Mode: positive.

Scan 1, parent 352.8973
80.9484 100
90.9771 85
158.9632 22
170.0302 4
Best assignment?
Reads as inorganic or metal-containing ion. Observed at 12.0 min.

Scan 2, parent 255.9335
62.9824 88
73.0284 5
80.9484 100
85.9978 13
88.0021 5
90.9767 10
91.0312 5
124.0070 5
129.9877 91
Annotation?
Reads as inorganic or metal-containing ion. Observed at 11.6 min.

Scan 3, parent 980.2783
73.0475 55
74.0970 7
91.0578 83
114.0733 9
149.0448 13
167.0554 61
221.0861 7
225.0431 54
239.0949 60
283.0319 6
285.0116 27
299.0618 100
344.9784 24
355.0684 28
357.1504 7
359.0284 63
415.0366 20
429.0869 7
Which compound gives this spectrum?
Reads as siloxane background ion. Observed at 12.1 min.

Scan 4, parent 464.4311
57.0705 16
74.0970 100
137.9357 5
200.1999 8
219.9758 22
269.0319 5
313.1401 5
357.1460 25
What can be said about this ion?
Ion formula C26H58NO5+; adduct and structure open. Class: Organooxygen compounds. This scan alone may not settle the call. Observed at 11.9 min.
Peak formulas, by exact mass: m/z 57.0705 C4H9+

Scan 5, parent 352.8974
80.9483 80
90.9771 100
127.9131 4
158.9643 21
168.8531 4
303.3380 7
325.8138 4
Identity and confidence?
Reads as inorganic or metal-containing ion. Observed at 11.9 min.

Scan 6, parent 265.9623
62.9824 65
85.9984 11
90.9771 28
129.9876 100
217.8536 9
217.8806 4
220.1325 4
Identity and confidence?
Reads as inorganic or metal-containing ion. Observed at 11.7 min.

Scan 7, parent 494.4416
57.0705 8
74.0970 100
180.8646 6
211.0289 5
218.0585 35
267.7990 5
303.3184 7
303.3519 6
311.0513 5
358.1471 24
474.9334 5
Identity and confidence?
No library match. Formula: undetermined. Fragments with one fitting formula: 74.0970 C4H12N+, 57.0705 C4H9+. Observed at 11.9 min.

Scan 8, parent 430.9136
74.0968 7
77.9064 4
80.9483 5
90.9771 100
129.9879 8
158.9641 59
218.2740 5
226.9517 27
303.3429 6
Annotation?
Reads as salt cluster ion (C6H6O12Na7+). Observed at 11.8 min.

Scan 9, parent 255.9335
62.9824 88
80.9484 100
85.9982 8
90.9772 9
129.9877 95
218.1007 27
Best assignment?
Reads as inorganic or metal-containing ion. Observed at 11.7 min.

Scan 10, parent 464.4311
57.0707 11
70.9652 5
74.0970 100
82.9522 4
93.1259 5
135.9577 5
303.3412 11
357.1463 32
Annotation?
Ion formula C26H58NO5+; adduct and structure open. Class: Organooxygen compounds. This scan alone may not settle the call. Observed at 12.0 min.
Peak formulas, by exact mass: m/z 57.0707 C4H9+

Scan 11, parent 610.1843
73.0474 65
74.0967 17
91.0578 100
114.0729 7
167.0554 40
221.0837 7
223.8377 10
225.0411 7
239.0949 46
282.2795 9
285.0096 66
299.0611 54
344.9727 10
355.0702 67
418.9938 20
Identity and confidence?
Reads as siloxane background ion. Observed at 11.7 min.

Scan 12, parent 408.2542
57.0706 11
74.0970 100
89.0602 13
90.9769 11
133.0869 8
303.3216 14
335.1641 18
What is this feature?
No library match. Tentative formulas, best first: C26H34NO3+ (score 0.21, explains 57%). Fragments with one fitting formula: 89.0602 C4H9O2+, 74.0970 C4H12N+. Observed at 11.8 min.

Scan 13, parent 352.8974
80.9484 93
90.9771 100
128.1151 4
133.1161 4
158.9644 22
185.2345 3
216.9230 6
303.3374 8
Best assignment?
Reads as inorganic or metal-containing ion. Observed at 12.1 min.

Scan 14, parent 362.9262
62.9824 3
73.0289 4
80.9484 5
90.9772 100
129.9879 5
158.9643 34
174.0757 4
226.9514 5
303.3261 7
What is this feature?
Reads as salt cluster ion (C5H5O10Na6+). Observed at 11.8 min.

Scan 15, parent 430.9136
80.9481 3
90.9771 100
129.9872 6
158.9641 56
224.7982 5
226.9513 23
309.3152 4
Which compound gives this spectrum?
Reads as salt cluster ion (C6H6O12Na7+). Observed at 11.9 min.

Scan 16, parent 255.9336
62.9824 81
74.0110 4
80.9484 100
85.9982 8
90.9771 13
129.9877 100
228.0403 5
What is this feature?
Reads as inorganic or metal-containing ion. Observed at 12.0 min.

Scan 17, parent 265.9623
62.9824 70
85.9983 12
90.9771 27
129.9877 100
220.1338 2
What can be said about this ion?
Reads as inorganic or metal-containing ion. Observed at 12.0 min.

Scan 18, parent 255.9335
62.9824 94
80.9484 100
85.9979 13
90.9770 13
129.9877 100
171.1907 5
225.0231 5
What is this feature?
Reads as inorganic or metal-containing ion. Observed at 11.8 min.

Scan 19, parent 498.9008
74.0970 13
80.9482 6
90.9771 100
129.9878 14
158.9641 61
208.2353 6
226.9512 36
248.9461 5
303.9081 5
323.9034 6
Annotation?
Reads as salt cluster ion (C7H3O10F6Na6+). Observed at 12.0 min.

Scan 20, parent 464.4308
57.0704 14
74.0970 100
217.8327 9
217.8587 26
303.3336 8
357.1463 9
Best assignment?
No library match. Formula: undetermined. Fragments with one fitting formula: 74.0970 C4H12N+, 57.0704 C4H9+. Observed at 11.6 min.

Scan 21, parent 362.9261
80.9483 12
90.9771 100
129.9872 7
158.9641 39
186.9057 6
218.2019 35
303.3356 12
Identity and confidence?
Reads as inorganic or metal-containing ion. Observed at 11.7 min.

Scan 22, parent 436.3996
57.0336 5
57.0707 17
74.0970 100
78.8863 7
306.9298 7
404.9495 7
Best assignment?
Ion formula probably C24H54NO5+. Class: Organooxygen compounds. This scan alone may not settle the call. Observed at 11.7 min.
Peak formulas, by exact mass: m/z 57.0336 C3H5O+ | m/z 57.0707 C4H9+

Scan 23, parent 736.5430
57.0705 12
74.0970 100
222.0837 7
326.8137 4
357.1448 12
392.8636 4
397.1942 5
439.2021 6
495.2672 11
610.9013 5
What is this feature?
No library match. Formula: undetermined. Fragments with one fitting formula: 74.0970 C4H12N+, 57.0705 C4H9+. Observed at 12.0 min.

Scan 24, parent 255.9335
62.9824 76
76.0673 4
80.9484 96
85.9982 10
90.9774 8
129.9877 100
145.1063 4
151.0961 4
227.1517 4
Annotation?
Reads as inorganic or metal-containing ion. Observed at 11.9 min.

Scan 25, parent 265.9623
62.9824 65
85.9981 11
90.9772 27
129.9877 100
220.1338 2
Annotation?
Reads as inorganic or metal-containing ion. Observed at 11.9 min.

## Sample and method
Source given for the study: environmental samples
Acquired on: Q Exactive
Study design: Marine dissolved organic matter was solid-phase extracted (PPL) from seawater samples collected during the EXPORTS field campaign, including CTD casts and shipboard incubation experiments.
Sample: material: seawater dissolved organic matter (PPL extract); method: LC-MS/MS positive mode, Q Exactive; setting: CTD cast seawater
Project: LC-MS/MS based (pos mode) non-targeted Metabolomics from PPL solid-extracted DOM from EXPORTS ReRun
Tags: dom, EXPORTS, Marine Metabolomics
